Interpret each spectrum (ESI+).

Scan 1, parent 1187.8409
{355.264/21%; 743.525/100%; 744.531/55%; 1115.798/29% C58H108N8NaO11+ loss of C2H4N2O; 1116.803/21% C59H106N9O11+ loss of CH6NNaO; 1133.798/33%; 1134.811/25%; 1151.817/25%; 1152.810/18%; 1170.829/22% C60H111N10NaO11+•}
Call: Ion formula probably C60H112N10NaO12+. Retention time: 8.6 min.

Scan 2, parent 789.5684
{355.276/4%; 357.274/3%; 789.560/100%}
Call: Composition C48H78NaO7+; not identified further. Another ion of the same compound would help confirm this. Retention time: 9.0 min.

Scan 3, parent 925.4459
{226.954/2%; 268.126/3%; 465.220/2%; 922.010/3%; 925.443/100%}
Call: Ion formula probably C44H70NaO19+. This scan alone may not settle the call. Retention time: 9.1 min.

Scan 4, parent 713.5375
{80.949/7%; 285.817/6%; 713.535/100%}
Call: Ion formula probably C42H74NaO7+. Another ion of the same compound would help confirm this. Retention time: 9.2 min.

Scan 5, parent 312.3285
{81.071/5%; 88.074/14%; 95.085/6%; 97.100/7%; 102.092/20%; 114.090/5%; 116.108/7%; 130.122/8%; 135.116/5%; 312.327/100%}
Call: Composition C20H42NO+; not identified further. This scan alone may not settle the call. Retention time: 9.2 min.

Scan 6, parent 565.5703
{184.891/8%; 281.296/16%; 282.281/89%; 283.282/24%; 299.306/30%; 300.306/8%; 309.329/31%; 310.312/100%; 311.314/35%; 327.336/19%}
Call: Ion formula probably C36H73N2O2+. The call may need more than this one scan. Retention time: 9.7 min.

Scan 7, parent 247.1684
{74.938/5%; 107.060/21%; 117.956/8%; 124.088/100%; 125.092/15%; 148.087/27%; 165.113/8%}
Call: Ion formula probably C12H19N6+. This scan alone may not settle the call. Retention time: 9.8 min.

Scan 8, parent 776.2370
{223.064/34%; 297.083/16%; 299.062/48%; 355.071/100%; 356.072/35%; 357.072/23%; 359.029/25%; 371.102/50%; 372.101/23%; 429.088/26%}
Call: Reads as siloxane background ion. Retention time: 10.0 min.

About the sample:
Source: Homo sapiens
Acquired on: maXis
Preparation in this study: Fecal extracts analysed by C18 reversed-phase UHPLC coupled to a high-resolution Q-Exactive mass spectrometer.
Material: feces
Clinical group: Crohn's disease
Project: IBD Severity Part 2 Human Samples
Repository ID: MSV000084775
